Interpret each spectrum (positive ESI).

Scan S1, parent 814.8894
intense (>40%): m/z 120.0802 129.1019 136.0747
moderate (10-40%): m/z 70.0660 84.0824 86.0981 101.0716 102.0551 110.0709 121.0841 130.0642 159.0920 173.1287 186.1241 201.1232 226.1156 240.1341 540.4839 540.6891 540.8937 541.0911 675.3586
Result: Small ions: 130.0642 C9H8N+, 102.0551 C4H8NO2+, 101.0716 C4H9N2O+, 70.0660 C4H8N+. RT 4.2 min.

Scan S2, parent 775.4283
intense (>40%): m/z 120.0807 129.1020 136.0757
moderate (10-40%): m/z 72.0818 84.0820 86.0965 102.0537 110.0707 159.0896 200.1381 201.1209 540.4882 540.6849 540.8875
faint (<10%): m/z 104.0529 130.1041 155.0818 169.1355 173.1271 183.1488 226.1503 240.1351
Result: Small ions: 102.0537 C4H8NO2+, 86.0965 C5H12N+. RT 4.2 min.

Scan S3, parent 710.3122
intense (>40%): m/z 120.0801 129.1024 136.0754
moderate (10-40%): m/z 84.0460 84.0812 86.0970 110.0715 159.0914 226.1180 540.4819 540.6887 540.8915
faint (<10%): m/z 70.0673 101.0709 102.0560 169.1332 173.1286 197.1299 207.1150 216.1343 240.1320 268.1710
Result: Small ions: 101.0709 C4H9N2O+, 86.0970 C5H12N+, 84.0812 C5H10N+. RT 4.2 min.

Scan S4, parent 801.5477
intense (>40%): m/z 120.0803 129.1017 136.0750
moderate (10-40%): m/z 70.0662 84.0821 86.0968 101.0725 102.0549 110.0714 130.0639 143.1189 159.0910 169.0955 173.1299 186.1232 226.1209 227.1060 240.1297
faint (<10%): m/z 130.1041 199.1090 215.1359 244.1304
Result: Small ions: 102.0549 C4H8NO2+, 86.0968 C5H12N+. RT 4.2 min.

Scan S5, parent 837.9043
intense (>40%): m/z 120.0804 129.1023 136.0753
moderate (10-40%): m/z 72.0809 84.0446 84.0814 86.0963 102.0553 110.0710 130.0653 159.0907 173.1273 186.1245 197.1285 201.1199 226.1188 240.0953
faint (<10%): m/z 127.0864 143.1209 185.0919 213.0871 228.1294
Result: Small ions: 130.0653 C9H8N+, 102.0553 C4H8NO2+, 86.0963 C5H12N+, 84.0814 C5H10N+, 84.0446 C4H6NO+, 72.0809 C4H10N+. RT 4.2 min.

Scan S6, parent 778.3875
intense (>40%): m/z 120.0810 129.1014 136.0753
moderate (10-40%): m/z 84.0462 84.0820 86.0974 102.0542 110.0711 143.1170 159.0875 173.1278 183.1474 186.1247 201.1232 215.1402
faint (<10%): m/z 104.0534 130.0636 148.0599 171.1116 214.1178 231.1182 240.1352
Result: Small ions: 102.0542 C4H8NO2+. RT 4.2 min.

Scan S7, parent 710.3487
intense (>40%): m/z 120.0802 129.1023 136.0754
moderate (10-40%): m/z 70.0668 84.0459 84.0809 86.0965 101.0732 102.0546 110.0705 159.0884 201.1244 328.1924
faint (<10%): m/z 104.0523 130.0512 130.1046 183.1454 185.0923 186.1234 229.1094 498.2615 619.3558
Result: Small ions: 110.0705 C5H8N3+, 102.0546 C4H8NO2+, 86.0965 C5H12N+, 84.0809 C5H10N+. RT 4.2 min.

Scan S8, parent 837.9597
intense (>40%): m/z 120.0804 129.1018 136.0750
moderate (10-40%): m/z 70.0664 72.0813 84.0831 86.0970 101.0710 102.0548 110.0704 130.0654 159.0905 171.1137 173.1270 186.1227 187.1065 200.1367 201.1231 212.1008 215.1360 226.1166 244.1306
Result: Small ions: 130.0654 C9H8N+, 110.0704 C5H8N3+, 102.0548 C4H8NO2+, 101.0710 C4H9N2O+, 86.0970 C5H12N+, 72.0813 C4H10N+. RT 4.3 min.

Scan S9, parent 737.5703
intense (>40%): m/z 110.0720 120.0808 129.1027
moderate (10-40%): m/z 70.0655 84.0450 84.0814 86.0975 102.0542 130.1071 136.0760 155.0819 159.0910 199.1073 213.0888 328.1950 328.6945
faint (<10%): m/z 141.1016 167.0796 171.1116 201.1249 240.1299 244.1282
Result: Small ions: 102.0542 C4H8NO2+, 84.0814 C5H10N+, 84.0450 C4H6NO+, 70.0655 C4H8N+. RT 4.3 min.

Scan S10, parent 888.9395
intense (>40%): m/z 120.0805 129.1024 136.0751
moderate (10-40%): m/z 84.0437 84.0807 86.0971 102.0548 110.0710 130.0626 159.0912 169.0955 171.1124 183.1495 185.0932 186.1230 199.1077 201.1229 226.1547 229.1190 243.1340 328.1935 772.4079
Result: Small ions: 102.0548 C4H8NO2+, 86.0971 C5H12N+, 84.0807 C5H10N+, 84.0437 C4H6NO+. RT 4.3 min.

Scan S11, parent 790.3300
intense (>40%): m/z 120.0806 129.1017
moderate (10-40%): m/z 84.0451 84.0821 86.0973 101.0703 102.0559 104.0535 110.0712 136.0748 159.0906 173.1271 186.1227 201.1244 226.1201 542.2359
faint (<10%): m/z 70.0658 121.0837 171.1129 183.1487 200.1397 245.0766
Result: Small ions: 101.0703 C4H9N2O+, 86.0973 C5H12N+, 84.0451 C4H6NO+, 70.0658 C4H8N+. RT 4.3 min.

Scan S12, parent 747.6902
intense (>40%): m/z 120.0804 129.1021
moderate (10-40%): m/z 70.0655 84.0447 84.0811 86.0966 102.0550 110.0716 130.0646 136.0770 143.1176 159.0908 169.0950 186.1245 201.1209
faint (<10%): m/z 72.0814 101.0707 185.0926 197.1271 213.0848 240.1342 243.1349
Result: Small ions: 130.0646 C9H8N+, 102.0550 C4H8NO2+, 101.0707 C4H9N2O+, 86.0966 C5H12N+, 84.0811 C5H10N+, 84.0447 C4H6NO+, 72.0814 C4H10N+, 70.0655 C4H8N+. RT 4.3 min.

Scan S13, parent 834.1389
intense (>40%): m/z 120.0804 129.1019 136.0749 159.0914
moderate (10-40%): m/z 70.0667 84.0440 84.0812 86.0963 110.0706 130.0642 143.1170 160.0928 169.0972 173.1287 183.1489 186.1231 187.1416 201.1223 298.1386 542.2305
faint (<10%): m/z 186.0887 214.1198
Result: Small ions: 130.0642 C9H8N+, 110.0706 C5H8N3+, 86.0963 C5H12N+, 84.0812 C5H10N+, 84.0440 C4H6NO+. RT 4.3 min.

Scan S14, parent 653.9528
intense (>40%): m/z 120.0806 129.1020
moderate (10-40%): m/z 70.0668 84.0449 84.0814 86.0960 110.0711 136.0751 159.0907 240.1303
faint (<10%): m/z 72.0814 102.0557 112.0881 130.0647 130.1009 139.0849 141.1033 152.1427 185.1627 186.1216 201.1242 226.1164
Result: Small ions: 152.1427 C10H18N+, 130.0647 C9H8N+, 102.0557 C4H8NO2+, 86.0960 C5H12N+, 84.0814 C5H10N+, 84.0449 C4H6NO+, 72.0814 C4H10N+. RT 4.3 min.

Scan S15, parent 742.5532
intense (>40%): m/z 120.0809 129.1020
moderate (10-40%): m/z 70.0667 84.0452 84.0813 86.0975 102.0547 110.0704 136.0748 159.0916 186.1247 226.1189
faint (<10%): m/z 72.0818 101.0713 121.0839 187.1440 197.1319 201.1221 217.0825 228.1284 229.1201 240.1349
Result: Small ions: 110.0704 C5H8N3+, 102.0547 C4H8NO2+, 101.0713 C4H9N2O+, 84.0813 C5H10N+, 84.0452 C4H6NO+. RT 4.3 min.

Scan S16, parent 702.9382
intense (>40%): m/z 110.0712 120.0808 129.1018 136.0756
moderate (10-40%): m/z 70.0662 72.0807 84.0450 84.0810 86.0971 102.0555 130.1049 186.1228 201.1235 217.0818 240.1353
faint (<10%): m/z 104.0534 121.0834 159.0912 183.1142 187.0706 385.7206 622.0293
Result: Small ions: 102.0555 C4H8NO2+, 86.0971 C5H12N+, 84.0810 C5H10N+, 84.0450 C4H6NO+, 72.0807 C4H10N+. RT 4.3 min.

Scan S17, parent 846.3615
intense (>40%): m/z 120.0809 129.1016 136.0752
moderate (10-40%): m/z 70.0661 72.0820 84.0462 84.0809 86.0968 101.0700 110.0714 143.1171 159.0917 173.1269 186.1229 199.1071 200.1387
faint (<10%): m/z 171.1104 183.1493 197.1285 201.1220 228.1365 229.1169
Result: Best ion formula, uncertain: C42H52N7O12+. (p = 0.54). RT 4.3 min.
Assigned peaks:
229.1169 = C10H17N2O4+
200.1387 = C9H18N3O2+
199.1071 = C9H15N2O3+
197.1285 = C10H17N2O2+
186.1229 = C8H16N3O2+
183.1493 = C10H19N2O+
143.1171 = C7H15N2O+
110.0714 = C5H8N3+
101.0700 = C4H9N2O+
86.0968 = C5H12N+
84.0809 = C5H10N+
70.0661 = C4H8N+

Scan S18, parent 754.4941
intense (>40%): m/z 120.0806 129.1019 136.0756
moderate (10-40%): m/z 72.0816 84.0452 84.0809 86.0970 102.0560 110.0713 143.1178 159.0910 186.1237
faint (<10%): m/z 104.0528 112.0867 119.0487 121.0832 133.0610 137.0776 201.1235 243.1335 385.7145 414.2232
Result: Small ions: 86.0970 C5H12N+, 84.0809 C5H10N+, 84.0452 C4H6NO+, 72.0816 C4H10N+. RT 4.3 min.

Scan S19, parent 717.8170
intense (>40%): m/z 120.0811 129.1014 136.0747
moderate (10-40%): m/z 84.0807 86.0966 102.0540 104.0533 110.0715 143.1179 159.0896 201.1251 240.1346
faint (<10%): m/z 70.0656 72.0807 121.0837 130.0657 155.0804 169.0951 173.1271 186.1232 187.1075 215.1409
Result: Small ions: 143.1179 C7H15N2O+, 130.0657 C9H8N+, 102.0540 C4H8NO2+, 86.0966 C5H12N+, 84.0807 C5H10N+, 72.0807 C4H10N+, 70.0656 C4H8N+. RT 4.3 min.

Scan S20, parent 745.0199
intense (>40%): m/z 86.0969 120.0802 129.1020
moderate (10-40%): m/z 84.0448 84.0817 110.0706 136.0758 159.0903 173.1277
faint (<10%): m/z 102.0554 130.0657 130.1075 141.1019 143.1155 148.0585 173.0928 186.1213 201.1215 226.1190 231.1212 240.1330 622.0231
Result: Small ions: 130.0657 C9H8N+, 102.0554 C4H8NO2+, 86.0969 C5H12N+, 84.0448 C4H6NO+. RT 4.3 min.

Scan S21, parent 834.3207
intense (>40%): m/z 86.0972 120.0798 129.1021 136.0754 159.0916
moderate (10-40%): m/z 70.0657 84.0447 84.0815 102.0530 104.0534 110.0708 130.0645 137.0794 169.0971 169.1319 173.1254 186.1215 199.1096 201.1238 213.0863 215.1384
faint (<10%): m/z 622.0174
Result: Small ions: 130.0645 C9H8N+, 86.0972 C5H12N+, 84.0815 C5H10N+, 84.0447 C4H6NO+, 70.0657 C4H8N+. RT 4.3 min.

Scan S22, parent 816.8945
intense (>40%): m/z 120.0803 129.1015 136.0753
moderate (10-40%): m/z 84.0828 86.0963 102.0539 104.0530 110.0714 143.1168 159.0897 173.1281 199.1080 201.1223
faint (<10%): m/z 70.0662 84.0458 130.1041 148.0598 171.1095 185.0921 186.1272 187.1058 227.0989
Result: Small ions: 102.0539 C4H8NO2+, 86.0963 C5H12N+. RT 4.3 min.

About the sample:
Source: Homo sapiens
Instrument: impact
Run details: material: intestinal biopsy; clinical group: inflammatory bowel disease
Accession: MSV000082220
